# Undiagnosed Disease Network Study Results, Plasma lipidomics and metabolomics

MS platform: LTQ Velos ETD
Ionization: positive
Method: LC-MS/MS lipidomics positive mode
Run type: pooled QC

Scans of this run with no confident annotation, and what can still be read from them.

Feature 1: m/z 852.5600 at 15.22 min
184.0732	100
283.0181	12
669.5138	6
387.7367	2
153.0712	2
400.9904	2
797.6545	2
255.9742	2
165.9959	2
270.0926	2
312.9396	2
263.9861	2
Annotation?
Best ion formula, uncertain: C43H83NO13P+. This ion alone may not settle the call. (p = 0.68).
Peaks:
  184.0732 C5H15NO4P+

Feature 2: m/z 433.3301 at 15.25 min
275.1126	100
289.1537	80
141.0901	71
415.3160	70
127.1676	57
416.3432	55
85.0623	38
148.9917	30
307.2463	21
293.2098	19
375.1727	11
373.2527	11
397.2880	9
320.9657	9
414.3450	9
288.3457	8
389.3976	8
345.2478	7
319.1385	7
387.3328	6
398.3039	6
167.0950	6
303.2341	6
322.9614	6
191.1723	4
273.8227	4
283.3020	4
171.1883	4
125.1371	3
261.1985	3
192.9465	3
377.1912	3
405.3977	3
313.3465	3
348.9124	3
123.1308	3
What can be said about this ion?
Best ion formula, uncertain: C27H45O4+. Much of the strong signal is not assigned to this ion.

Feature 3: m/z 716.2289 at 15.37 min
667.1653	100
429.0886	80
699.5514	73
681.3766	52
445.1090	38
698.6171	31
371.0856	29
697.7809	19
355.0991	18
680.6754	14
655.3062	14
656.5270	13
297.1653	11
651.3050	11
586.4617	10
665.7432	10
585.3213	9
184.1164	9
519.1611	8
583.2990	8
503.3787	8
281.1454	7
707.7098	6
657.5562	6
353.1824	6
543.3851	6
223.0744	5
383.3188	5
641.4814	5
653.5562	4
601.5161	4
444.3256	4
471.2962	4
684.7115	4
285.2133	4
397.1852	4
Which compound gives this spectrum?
Likely siloxane background ion. This scan alone may not settle the call. (p = 0.93)

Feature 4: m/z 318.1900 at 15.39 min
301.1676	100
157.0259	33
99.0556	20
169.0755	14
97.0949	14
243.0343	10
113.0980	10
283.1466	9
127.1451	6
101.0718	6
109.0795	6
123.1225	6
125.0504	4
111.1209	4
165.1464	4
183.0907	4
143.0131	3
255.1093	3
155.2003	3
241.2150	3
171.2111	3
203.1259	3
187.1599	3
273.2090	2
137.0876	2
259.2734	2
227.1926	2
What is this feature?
The ion is C15H28NO6+. This scan alone may not settle the call.

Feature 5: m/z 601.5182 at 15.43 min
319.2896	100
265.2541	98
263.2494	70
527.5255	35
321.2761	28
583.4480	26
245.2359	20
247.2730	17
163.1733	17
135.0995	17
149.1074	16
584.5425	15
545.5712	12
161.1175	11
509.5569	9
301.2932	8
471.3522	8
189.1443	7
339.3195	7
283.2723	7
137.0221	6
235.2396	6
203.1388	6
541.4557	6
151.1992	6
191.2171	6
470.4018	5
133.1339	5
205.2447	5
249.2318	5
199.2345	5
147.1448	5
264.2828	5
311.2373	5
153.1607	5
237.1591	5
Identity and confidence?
Best ion formula, uncertain: C39H69O4+. This scan alone may not settle the call.

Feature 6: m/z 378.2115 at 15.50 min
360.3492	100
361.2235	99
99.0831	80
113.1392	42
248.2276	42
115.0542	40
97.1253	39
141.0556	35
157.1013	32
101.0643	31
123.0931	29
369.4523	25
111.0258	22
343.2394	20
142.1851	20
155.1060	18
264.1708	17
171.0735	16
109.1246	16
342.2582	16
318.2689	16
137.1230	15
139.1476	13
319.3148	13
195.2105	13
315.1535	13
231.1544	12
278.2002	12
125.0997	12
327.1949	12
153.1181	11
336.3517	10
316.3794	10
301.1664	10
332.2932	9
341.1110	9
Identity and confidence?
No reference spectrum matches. No formula scored well. Fragments with one fitting formula: 157.1013 C12H13+, 139.1476 C10H19+, 115.0542 C9H7+.

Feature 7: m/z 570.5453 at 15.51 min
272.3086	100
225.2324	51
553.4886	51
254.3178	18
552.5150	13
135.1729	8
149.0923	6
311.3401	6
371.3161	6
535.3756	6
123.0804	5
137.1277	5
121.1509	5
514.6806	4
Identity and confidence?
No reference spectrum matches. No formula scored well. Fragments with one fitting formula: 149.0923 C5H13N2O3+, 123.0804 C8H11O+.

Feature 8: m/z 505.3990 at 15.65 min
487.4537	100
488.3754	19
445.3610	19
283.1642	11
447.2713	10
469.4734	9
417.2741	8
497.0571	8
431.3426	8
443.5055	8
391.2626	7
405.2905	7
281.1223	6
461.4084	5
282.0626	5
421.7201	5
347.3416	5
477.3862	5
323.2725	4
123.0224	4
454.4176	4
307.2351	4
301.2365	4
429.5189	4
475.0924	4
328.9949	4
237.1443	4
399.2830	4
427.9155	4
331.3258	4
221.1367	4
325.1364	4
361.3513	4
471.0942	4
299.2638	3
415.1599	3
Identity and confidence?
Best ion formula, uncertain: C30H53N2O4+. This scan alone may not settle the call.

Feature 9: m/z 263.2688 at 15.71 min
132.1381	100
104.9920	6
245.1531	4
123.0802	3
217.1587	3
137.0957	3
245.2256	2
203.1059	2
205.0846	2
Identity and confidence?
Best ion formula, uncertain: C14H35N2O2+. (p = 0.74).
Peaks:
  132.1381 C7H18NO+ loss of C7H17NO

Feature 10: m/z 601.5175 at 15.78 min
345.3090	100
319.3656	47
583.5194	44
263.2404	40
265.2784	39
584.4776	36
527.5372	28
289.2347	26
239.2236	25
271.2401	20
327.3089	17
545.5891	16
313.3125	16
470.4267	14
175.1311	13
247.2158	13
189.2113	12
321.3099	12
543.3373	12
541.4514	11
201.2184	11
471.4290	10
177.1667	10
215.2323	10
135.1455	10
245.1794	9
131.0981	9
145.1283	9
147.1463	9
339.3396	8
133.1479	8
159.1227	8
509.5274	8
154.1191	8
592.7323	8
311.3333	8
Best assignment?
Best ion formula, uncertain: C39H69O4+.

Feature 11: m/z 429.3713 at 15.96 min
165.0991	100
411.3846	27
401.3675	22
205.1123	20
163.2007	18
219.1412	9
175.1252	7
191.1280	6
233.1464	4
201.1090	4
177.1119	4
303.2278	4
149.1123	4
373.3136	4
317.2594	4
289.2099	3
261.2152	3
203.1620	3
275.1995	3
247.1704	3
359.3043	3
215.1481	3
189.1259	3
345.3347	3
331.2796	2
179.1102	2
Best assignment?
The ion is C29H49O2+. This scan alone may not settle the call. Much of the strong signal is not assigned to this ion.

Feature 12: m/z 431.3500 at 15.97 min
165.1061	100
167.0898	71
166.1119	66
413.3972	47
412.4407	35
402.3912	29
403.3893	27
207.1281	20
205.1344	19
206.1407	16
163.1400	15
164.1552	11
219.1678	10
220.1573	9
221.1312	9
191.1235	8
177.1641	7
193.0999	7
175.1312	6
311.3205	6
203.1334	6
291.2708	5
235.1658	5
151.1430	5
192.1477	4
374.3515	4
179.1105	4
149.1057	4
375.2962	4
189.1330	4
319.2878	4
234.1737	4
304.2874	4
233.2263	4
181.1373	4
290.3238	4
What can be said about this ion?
Best ion formula, uncertain: C28H47O3+. This scan alone may not settle the call. Much of the strong signal is not assigned to this ion.

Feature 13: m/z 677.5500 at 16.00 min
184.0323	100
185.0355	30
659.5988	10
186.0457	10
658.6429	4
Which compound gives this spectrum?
Best ion formula, uncertain: C37H76N2O6P+. The selected precursor is its M+2 isotope peak.

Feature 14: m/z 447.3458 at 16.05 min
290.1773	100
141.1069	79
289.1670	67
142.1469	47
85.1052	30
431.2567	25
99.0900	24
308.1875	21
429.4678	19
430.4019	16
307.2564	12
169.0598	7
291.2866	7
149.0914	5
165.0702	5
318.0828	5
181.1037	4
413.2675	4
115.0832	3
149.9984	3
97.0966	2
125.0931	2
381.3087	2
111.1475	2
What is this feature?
Best ion formula, uncertain: C28H47O4+. This scan alone may not settle the call. Much of the strong signal is not assigned to this ion.

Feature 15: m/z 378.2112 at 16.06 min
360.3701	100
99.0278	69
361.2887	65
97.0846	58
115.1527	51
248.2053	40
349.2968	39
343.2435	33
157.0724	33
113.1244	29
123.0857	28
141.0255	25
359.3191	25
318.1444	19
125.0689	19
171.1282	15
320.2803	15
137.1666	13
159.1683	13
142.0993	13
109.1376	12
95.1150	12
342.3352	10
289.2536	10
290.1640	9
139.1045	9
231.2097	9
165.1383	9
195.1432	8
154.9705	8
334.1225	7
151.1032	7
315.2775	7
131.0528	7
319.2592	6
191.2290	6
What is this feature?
Best ion formula, uncertain: C17H32NO8+. This scan alone may not settle the call.

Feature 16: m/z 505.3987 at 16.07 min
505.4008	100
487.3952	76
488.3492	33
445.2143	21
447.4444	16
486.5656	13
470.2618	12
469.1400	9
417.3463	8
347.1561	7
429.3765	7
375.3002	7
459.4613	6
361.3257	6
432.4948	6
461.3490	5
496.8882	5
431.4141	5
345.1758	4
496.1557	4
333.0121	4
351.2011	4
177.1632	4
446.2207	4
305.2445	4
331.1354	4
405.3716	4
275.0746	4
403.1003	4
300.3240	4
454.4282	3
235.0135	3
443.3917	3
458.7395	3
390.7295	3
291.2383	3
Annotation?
Best ion formula, uncertain: C30H53N2O4+. This scan alone may not settle the call.
